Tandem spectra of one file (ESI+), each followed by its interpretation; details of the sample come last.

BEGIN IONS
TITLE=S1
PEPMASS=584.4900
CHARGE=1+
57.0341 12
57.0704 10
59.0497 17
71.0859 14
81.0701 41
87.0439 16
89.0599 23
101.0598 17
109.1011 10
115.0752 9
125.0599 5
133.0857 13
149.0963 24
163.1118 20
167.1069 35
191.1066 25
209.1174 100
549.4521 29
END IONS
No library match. Formula: undetermined. Losses from the precursor: H2O + NH3 to 549.4521. Small ions: 125.0599 C7H9O2+, 109.1011 C8H13+, 89.0599 C4H9O2+, 87.0439 C4H7O2+, 81.0701 C6H9+, 71.0859 C5H11+, 59.0497 C3H7O+, 57.0704 C4H9+, 57.0341 C3H5O+. Often a marker: 89.0599 (polyethylene glycol unit); isomers are possible. It comes off at 411 s.

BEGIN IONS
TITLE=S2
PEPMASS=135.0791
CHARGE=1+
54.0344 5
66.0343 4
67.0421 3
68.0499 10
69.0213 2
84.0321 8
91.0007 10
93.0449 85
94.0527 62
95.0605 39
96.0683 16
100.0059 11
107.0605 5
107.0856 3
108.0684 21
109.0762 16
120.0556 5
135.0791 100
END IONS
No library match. Formula: undetermined. Losses from the precursor: HCN to 108.0684. Small ions: 120.0556 C6H6N3+, 107.0605 C6H7N2+, 95.0605 C5H7N2+, 93.0449 C5H5N2+, 68.0499 C4H6N+, 66.0343 C4H4N+. It comes off at 411 s.

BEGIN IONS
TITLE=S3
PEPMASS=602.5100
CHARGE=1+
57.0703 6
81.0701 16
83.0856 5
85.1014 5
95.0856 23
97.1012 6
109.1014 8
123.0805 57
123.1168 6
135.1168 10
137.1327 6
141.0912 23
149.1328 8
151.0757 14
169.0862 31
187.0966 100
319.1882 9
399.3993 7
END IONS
Likely formula C38H64O4 ([M+NH4]+, ion C38H68NO4+). Confidence 0.77. It comes off at 410 s.
Annotated peaks: 57.0703 = C4H9+; 81.0701 = C6H9+; 83.0856 = C6H11+; 85.1014 = C6H13+; 95.0856 = C7H11+; 97.1012 = C7H13+; 109.1014 = C8H13+; 123.1168 = C9H15+; 135.1168 = C10H15+; 137.1327 = C10H17+; 141.0912 = C8H13O2+; 149.1328 = C11H17+; 151.0757 = C9H11O2+; 169.0862 = C9H13O3+; 187.0966 = C9H15O4+; 399.3993 = C29H51+

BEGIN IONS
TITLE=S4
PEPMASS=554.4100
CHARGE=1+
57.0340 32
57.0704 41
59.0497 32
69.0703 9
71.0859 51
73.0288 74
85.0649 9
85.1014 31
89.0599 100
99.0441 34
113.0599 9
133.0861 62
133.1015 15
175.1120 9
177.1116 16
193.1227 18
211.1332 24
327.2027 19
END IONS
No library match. Formula: undetermined. Small ions: 133.1015 C10H13+, 89.0599 C4H9O2+, 85.1014 C6H13+, 73.0288 C3H5O2+, 71.0859 C5H11+, 69.0703 C5H9+, 59.0497 C3H7O+, 57.0704 C4H9+, 57.0340 C3H5O+. Often a marker: 89.0599 (polyethylene glycol unit); isomers are possible. It comes off at 410 s.

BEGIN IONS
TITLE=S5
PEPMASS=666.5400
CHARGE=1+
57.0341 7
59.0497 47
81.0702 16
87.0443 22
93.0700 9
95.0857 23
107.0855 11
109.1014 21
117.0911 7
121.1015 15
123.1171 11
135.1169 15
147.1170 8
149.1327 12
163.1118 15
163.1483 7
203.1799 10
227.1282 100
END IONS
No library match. Formula: undetermined. Small ions: 163.1483 C12H19+, 149.1327 C11H17+, 147.1170 C11H15+, 135.1169 C10H15+, 123.1171 C9H15+, 109.1014 C8H13+, 107.0855 C8H11+, 95.0857 C7H11+, 93.0700 C7H9+, 87.0443 C4H7O2+, 81.0702 C6H9+, 59.0497 C3H7O+, 57.0341 C3H5O+. It comes off at 412 s.

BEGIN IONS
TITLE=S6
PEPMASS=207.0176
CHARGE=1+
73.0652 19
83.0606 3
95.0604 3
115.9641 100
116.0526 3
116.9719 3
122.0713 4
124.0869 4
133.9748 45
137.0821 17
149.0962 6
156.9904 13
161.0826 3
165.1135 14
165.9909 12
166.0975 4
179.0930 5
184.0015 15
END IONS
Reads as inorganic or metal-containing ion. A better scan would help confirm this. Confidence 0.78. It comes off at 412 s.

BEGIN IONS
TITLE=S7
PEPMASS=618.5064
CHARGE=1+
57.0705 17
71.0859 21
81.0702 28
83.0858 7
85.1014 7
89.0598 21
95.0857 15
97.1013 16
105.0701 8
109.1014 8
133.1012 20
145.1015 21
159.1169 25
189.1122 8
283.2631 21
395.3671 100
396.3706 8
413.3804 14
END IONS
Likely formula C38H64O5 ([M+NH4]+, ion C38H68NO5+). Confidence 0.76. It comes off at 415 s.
Annotated peaks: 57.0705 = C4H9+; 71.0859 = C5H11+; 81.0702 = C6H9+; 83.0858 = C6H11+; 85.1014 = C6H13+; 95.0857 = C7H11+; 97.1013 = C7H13+; 105.0701 = C8H9+; 109.1014 = C8H13+; 133.1012 = C10H13+; 145.1015 = C11H13+; 159.1169 = C12H15+; 189.1122 = C9H17O4+; 283.2631 = C18H35O2+; 395.3671 = C29H47+; 413.3804 = C29H49O+

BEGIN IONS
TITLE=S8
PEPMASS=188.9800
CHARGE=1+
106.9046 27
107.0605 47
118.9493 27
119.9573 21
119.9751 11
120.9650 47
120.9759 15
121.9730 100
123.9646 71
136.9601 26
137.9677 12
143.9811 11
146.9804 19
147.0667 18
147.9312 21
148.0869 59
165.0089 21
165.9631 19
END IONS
Reads as inorganic or metal-containing ion. Confidence 0.80. It comes off at 413 s.

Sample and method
Organism or sample type: Homo sapiens
MS platform: Q Exactive
Preparation in this study: Dry swabs extracted with ethanol-water (9:1) or methanol for urine, with sulfa drug internal standards; reverse-phase C18 LC-MS, positive electrospray, Q Exactive.
Sample metadata: material: arm skin; extract: ethanol-water (9:1); method: C18 positive ESI, Q Exactive; clinical group: healthy
Title: Amerindians UrbanizationGradient
